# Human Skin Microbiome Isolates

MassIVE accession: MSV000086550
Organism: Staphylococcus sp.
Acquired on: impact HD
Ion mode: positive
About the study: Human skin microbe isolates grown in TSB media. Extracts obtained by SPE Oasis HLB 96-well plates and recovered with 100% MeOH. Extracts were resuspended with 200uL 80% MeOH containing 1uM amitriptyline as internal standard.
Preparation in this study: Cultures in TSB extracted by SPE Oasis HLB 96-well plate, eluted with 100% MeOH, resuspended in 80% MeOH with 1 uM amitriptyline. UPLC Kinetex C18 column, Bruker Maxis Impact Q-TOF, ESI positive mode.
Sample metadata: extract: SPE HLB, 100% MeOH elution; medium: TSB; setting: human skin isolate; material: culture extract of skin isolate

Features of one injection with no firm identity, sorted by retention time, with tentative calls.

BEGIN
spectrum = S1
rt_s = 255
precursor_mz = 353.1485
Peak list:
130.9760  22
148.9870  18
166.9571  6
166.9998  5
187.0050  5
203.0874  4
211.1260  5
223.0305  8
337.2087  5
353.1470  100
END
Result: Tentative composition C18H22N2NaO4+. A better scan would help confirm this.

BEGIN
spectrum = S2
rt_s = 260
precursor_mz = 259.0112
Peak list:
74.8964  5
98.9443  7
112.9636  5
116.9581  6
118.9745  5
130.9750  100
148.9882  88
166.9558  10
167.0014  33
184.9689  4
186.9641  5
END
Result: Reads as inorganic or metal-containing ion. A better scan would help confirm this. (p = 0.78)

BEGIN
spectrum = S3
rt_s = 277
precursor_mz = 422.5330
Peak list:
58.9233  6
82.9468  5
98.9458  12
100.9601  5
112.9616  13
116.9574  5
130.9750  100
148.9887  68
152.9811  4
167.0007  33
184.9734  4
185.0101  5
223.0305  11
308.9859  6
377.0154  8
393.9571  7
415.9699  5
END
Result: Reads as inorganic or metal-containing ion. (p = 0.80)

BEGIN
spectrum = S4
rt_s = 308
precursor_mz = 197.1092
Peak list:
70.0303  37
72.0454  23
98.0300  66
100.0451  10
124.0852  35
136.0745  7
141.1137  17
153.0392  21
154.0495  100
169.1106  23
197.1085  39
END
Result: Formula: undetermined. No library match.

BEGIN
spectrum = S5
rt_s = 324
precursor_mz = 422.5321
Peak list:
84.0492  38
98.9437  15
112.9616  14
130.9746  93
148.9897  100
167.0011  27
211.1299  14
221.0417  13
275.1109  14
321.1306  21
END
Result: Reads as inorganic or metal-containing ion. (p = 0.80)

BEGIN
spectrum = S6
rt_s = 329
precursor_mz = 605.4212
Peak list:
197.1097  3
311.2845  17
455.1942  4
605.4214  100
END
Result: Tentative composition C36H59N2NaO2P+. (p = 0.76)

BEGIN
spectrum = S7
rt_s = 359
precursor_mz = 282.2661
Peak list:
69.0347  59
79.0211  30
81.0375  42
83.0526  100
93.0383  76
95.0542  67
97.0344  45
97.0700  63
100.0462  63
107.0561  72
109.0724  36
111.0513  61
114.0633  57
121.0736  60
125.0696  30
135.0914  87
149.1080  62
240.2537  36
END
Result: Formula: undetermined. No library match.

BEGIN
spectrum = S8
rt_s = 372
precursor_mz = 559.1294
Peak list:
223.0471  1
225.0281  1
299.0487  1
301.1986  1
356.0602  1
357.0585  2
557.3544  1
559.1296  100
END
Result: Tentative composition C26H25ClN6NaO3S+. A better scan would help confirm this. (p = 0.69).
Ranked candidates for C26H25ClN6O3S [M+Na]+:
  N#CCCN(C1CCCC1)S(=O)(=O)c1ccc(Nc2ncc3c(n2)-c2ccc(Cl)cc2NC(=O)C3)cc1, p=0.08
  [C-]#[N+]CCN(C1CCCC1)S(=O)(=O)c1ccc(Nc2ncc3c(n2)-c2ccc(Cl)cc2NC(=O)C3)cc1, p=0.03
  not listed, p=0.89

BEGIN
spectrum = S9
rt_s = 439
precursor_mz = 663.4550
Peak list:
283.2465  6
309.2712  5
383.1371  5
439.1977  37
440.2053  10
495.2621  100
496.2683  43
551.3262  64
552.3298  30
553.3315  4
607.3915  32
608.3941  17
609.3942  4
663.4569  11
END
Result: Mass differences fit C4H8 to 607.3915. The ion is C42H64O4P+. A better scan would help confirm this.

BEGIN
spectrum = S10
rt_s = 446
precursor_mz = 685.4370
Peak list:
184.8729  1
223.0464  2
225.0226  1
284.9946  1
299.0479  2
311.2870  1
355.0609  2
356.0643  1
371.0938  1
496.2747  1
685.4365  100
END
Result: Tentative composition C42H63NaO4P+. Another ion of the same compound would help confirm this.

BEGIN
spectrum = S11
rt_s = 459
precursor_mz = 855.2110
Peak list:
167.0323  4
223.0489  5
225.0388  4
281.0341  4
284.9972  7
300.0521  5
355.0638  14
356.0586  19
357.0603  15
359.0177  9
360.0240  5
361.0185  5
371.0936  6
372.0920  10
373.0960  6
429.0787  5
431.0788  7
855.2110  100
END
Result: Tentative composition C42H40NaO18+. A better scan would help confirm this. (p = 0.77)

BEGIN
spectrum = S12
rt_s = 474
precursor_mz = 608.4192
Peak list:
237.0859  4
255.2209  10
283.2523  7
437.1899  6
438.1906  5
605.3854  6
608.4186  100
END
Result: Tentative composition C31H64NO6P2+. A better scan would help confirm this.

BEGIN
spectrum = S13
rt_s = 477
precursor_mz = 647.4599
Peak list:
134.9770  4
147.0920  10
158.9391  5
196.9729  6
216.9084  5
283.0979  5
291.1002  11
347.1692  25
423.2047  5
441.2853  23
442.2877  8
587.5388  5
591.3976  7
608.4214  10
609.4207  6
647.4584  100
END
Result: Mass differences fit C4H8 to 591.3976. Fragments with one fitting formula: 147.0920 C9H11N2+. Formula: undetermined. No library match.

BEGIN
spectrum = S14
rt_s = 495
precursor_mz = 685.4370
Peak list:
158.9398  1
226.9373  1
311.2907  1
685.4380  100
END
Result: The ion is C42H63NaO4P+. Another ion of the same compound would help confirm this.

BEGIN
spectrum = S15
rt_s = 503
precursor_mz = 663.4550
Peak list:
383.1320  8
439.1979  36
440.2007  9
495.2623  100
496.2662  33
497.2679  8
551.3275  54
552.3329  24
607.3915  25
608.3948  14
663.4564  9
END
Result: Mass differences fit C4H8 to 607.3915. The ion is C42H64O4P+. A better scan would help confirm this.

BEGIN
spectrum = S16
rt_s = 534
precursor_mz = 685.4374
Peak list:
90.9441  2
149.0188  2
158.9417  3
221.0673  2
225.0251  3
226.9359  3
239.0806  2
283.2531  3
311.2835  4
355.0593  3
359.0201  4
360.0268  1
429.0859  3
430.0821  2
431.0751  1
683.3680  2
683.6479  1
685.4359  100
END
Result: The ion is C42H63NaO4P+. Another ion of the same compound would help confirm this.

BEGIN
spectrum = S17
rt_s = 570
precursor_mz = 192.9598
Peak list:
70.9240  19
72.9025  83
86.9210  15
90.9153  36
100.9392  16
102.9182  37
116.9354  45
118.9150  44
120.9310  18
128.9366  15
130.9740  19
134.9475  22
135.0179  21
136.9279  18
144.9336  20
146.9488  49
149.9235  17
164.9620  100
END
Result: Reads as inorganic or metal-containing ion. (p = 0.80)

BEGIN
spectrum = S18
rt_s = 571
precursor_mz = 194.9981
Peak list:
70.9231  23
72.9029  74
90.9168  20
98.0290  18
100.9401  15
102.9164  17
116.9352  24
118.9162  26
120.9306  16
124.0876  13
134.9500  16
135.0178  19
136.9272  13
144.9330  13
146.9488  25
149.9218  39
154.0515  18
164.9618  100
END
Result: Reads as inorganic or metal-containing ion. (p = 0.80)

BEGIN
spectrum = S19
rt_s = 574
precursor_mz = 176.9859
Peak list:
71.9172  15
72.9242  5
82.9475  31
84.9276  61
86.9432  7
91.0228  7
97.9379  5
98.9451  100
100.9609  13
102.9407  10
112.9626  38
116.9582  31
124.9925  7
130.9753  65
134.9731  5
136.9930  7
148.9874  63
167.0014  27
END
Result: Reads as inorganic or metal-containing ion. (p = 0.80)

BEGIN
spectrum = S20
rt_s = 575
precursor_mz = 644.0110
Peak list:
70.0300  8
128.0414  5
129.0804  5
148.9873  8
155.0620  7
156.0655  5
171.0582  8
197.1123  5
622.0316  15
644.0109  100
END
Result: Reads as inorganic or metal-containing ion. A better scan would help confirm this. (p = 0.78)

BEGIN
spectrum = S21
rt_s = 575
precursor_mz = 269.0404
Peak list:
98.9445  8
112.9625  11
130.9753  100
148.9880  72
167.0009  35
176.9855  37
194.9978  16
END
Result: Reads as inorganic or metal-containing ion. (p = 0.80)

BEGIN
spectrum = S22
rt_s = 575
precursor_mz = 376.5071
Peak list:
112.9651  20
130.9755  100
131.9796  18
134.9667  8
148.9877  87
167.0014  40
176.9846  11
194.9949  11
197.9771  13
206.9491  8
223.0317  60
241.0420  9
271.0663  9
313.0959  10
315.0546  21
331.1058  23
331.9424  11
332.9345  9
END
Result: Reads as inorganic or metal-containing ion. A better scan would help confirm this. (p = 0.78)

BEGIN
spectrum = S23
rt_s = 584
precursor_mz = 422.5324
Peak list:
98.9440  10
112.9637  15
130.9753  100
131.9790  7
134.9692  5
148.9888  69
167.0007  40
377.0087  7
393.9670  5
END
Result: Reads as inorganic or metal-containing ion. (p = 0.80)

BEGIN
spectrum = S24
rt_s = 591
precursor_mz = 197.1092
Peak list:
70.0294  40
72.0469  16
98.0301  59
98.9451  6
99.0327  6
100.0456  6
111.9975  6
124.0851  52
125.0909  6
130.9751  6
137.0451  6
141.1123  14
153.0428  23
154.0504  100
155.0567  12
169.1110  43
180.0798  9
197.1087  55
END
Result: Reads as inorganic or metal-containing ion. A better scan would help confirm this. (p = 0.78)

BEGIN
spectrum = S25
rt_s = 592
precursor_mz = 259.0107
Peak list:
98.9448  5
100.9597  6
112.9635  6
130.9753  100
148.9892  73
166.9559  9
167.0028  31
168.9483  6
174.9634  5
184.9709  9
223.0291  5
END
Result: Reads as inorganic or metal-containing ion. A better scan would help confirm this. (p = 0.78)
